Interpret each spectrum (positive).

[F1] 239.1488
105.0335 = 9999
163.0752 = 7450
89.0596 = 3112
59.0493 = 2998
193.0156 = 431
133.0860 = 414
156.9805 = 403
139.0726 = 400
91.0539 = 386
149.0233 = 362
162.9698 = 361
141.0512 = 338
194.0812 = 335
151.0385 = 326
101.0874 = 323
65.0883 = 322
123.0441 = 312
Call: Tentatively pentaethylene glycol, OCCOCCOCCOCCOCCO (C10H22O6, [M+H]+). (p = 0.51). Eluted at 2.3 min.
Peak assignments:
59.0493 = C3H7O+
89.0596 = C4H9O2+
105.0335 = C7H5O+
133.0860 = C6H13O3+
Chance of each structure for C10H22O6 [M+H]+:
pentaethylene glycol, OCCOCCOCCOCCOCCO 0.51
not listed 0.49

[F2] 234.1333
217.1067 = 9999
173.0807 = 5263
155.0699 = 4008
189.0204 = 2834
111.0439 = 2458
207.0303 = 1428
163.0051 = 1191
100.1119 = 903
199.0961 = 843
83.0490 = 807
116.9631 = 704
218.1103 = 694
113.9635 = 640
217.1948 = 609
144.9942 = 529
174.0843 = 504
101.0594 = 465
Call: Tentatively Lactone G (AA-DEG), O=C1CCCCC(=O)OCCOCCO1 (C10H16O5, [M+NH4]+). (p = 0.53). Eluted at 2.4 min.
Peak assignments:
83.0490 = C5H7O+
101.0594 = C5H9O2+
111.0439 = C6H7O2+
155.0699 = C8H11O3+
173.0807 = C8H13O4+
199.0961 = C10H15O4+
217.1067 = C10H17O5+
Chance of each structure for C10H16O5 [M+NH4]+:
Lactone G (AA-DEG), O=C1CCCCC(=O)OCCOCCO1 0.53
not listed 0.47

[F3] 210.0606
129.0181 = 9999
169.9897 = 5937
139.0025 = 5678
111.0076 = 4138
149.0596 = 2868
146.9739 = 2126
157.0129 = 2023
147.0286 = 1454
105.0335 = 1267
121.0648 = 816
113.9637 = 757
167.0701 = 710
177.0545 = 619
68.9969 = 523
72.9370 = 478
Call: Tentatively Citric acid, O=C(O)CC(O)(CC(=O)O)C(=O)O (C6H8O7, [M+NH4]+). A better scan would help confirm this. (p = 0.60). Eluted at 2.3 min.
Peak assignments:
68.9969 = C3HO2+
111.0076 = C5H3O3+
129.0181 = C5H5O4+
147.0286 = C5H7O5+
157.0129 = C6H5O5+
Chance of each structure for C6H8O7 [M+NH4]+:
Citric acid, O=C(O)CC(O)(CC(=O)O)C(=O)O 0.60
2-(dioxiran-3-ylmethyl)-2-hydroxybutanedioic acid, O=C(O)CC(O)(CC1OO1)C(=O)O 0.06
2-[(3R)-3,5,5-trihydroxy-2-oxooxolan-3-yl]acetic acid, O=C(O)CC1(O)CC(O)(O)OC1=O 0.04
2-(1-hydroperoxyethenyl)-2-hydroxybutanedioic acid, C=C(OO)C(O)(CC(=O)O)C(=O)O 0.04
not listed 0.26

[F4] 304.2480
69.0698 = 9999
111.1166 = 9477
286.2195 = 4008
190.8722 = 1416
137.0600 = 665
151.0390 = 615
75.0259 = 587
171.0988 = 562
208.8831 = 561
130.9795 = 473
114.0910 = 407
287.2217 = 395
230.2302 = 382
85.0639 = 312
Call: Tentatively 2,2,4-Trimethyl-1,3-pentadienol diisobutyrate, CC(C)C(=O)OCC(C)(C)C(OC(=O)C(C)C)C(C)C (C16H30O4, [M+NH4]+). (p = 0.65). Eluted at 2.5 min.
Peak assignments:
69.0698 = C5H9+
111.1166 = C8H15+
137.0600 = C8H9O2+
Chance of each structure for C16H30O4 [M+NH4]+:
2,2,4-Trimethyl-1,3-pentadienol diisobutyrate, CC(C)C(=O)OCC(C)(C)C(OC(=O)C(C)C)C(C)C 0.65
not listed 0.35

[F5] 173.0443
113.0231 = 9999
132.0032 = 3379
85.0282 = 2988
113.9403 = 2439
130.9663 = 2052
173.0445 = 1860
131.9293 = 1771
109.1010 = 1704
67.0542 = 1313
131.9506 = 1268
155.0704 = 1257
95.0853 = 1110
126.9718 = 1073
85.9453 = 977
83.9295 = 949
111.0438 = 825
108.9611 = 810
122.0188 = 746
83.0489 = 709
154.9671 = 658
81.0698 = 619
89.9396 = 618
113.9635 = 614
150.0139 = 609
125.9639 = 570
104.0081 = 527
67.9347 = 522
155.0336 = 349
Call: Composition C7H9O5+; not identified further. A better scan would help confirm this. Eluted at 2.6 min.

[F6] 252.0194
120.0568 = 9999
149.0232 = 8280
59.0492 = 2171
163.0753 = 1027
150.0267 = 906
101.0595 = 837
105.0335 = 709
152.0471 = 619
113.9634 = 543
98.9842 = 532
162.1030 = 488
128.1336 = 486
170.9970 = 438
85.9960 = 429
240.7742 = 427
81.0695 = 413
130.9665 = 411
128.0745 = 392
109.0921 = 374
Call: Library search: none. No formula scored well. Eluted at 2.6 min.

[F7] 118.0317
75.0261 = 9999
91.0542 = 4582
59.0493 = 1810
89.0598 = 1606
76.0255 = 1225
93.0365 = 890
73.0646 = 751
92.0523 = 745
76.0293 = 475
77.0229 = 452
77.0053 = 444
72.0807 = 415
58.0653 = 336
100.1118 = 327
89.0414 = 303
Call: Likely aluminium adduct ion: AlC2H7N2O2+. (p = 0.63). Eluted at 2.3 min.

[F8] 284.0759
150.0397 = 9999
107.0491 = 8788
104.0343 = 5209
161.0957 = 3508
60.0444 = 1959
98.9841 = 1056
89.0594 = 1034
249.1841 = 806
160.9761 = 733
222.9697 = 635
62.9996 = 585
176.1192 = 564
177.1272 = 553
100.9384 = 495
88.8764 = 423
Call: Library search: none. Ranked ion formulas (unconfirmed): C12H14NO7+ 0.88. Top candidate: [M+H]+ of C12H13NO7. Assuming C12H14NO7+: fragments: 150.0397 C4H8NO5+, 107.0491 C7H7O+, 104.0343 C3H6NO3+, 89.0594 C4H9O2+, 60.0444 C2H6NO+. Eluted at 2.7 min.

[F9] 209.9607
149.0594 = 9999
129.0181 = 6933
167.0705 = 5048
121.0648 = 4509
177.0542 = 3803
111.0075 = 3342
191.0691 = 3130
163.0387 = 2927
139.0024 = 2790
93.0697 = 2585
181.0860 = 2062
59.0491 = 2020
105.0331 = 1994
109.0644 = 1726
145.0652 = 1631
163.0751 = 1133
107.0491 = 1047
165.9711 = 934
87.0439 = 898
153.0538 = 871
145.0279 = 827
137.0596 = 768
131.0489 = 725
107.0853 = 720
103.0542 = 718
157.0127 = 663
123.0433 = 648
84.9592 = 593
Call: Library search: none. No formula scored well. Eluted at 2.8 min.

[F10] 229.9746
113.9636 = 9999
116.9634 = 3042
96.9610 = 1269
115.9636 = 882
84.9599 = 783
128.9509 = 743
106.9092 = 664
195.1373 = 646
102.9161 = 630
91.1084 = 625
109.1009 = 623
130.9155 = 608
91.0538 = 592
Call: Likely inorganic or metal-containing ion. (p = 0.65). Eluted at 2.7 min.

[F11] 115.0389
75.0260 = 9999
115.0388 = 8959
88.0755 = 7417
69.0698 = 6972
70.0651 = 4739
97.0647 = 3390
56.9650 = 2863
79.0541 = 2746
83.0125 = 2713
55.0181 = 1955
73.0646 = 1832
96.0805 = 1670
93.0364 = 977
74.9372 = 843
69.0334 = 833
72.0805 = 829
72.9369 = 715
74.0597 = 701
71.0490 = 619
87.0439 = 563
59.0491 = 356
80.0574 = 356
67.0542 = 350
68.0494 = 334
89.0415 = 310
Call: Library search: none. No formula scored well. Losses from the precursor: CH4O to 83.0125, C2H4O2 to 55.0181. Low-mass fragments fit 87.0439 C4H7O2+, 83.0125 C4H3O2+, 71.0490 C4H7O+, 69.0334 C4H5O+, 55.0181 C3H3O+. Eluted at 2.3 min.

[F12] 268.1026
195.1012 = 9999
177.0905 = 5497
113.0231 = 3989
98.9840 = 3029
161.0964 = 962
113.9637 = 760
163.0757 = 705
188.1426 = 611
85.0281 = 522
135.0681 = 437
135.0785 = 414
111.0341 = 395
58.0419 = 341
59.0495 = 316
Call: Composition C9H18NO8+; not identified further. A better scan would help confirm this. Much of the strong signal is not assigned to this ion. Eluted at 2.5 min.

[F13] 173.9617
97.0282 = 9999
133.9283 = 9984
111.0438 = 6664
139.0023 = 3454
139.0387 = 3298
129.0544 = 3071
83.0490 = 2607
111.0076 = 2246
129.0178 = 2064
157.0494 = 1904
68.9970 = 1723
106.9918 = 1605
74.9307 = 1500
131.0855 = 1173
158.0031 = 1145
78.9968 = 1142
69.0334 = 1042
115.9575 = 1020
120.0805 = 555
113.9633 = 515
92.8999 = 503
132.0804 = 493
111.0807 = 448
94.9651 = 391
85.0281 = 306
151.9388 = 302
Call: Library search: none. No formula scored well. Eluted at 2.2 min.

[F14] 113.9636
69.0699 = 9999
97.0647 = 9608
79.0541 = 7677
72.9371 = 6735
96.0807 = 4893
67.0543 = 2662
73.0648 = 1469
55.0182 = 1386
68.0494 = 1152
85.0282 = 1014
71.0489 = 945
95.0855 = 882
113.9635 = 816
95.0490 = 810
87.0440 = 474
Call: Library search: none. No formula scored well. Eluted at 2.4 min.

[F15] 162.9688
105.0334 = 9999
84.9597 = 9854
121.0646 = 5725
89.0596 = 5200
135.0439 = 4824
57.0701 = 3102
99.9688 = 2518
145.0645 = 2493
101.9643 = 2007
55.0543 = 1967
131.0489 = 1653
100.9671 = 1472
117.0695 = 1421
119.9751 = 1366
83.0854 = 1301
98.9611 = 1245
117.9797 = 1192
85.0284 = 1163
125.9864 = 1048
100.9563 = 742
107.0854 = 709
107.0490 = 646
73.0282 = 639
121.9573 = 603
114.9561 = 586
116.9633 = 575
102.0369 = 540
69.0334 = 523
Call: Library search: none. No formula scored well. Eluted at 2.4 min.

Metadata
Organisms in the study include: Aspergillaceae sp., Meruliaceae sp.
Instrument: Q Exactive Plus
Material: unwetted wood shavings
Extract: 50/50 methanol/water
Data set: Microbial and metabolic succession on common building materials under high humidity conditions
Tags: metabolomics, built environment, wood
Repository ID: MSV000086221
